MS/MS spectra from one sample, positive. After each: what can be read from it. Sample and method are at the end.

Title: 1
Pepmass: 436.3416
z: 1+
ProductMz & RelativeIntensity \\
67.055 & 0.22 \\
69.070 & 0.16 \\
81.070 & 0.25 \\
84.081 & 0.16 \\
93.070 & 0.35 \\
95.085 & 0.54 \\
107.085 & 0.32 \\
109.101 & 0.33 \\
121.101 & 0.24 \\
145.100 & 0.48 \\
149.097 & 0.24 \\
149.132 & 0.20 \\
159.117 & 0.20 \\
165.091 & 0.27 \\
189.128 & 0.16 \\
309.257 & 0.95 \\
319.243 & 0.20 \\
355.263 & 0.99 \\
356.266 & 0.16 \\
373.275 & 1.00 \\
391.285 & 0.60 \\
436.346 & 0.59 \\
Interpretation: Likely formula C26H42O4 ([M+NH4]+, ion C26H46NO4+). Class: Steroids and steroid derivatives. It comes off at 283 s.
Candidates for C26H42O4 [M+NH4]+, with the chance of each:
- CCOC(=O)CCC(C)C1CCC2C3CCC4CC(O)CCC4(C)C3CC(=O)C12C (in silico) 0.13
- COC(=O)CCC(C)C1CCC2C3CCC4CC(OC)CCC4(C)C3CC(=O)C12C 0.06
- not listed 0.81
Fragment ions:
- 436.346 C26H46NO4+ precursor
- 391.285 C24H39O4+ (loss of C2H7N)
- 373.275 C24H37O3+ (loss of C2H9NO)
- 355.263 C24H35O2+ (loss of C2H11NO2)
- 319.243 C24H31+
- 309.257 C23H33+
- 189.128 C13H17O+
- 165.091 C10H13O2+
- 159.117 C12H15+
- 149.132 C11H17+
- 149.097 C10H13O+
- 145.100 C11H13+
- 121.101 C9H13+
- 109.101 C8H13+
- 107.085 C8H11+
- 95.085 C7H11+
- 93.070 C7H9+
- 81.070 C6H9+
- 69.070 C5H9+
- 67.055 C5H7+

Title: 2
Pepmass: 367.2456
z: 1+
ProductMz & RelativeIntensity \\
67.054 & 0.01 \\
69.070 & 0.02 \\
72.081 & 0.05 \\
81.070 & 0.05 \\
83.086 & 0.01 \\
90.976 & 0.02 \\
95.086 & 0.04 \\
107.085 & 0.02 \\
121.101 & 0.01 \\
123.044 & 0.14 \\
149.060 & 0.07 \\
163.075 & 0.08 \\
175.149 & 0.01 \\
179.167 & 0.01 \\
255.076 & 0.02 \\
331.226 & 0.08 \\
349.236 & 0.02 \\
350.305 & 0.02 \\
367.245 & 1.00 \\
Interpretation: Best ion formula, uncertain: C19H36NaO5+. This ion alone may not settle the call. It comes off at 285 s.
Fragment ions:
- 367.245 C19H36NaO5+ precursor
- 349.236 C19H34NaO4+ (loss of H2O)
- 175.149 C13H19+
- 163.075 C10H11O2+
- 149.060 C9H9O2+
- 123.044 C7H7O2+
- 121.101 C9H13+
- 107.085 C8H11+
- 95.086 C7H11+
- 83.086 C6H11+
- 81.070 C6H9+
- 69.070 C5H9+
- 67.054 C5H7+

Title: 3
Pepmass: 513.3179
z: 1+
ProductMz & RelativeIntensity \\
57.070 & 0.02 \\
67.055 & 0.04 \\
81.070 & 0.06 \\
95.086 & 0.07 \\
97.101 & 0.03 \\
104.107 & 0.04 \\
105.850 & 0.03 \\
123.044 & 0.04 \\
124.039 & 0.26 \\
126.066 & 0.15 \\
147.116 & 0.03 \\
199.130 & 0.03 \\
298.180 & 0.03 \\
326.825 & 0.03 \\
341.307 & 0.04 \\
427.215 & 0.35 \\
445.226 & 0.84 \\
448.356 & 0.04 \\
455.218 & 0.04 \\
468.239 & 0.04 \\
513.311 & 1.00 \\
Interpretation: By mass alone: 95.086 C7H11+, 81.070 C6H9+, 67.055 C5H7+. It comes off at 287 s.

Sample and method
Sample origin: Mus musculus
Acquired on: Q Exactive
Preparation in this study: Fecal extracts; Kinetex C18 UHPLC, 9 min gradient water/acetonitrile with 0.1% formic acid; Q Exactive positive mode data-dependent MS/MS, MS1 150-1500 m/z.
Method: C18 UHPLC, Q Exactive, positive mode
Material: feces
Strain: C57BL/6N
Dataset: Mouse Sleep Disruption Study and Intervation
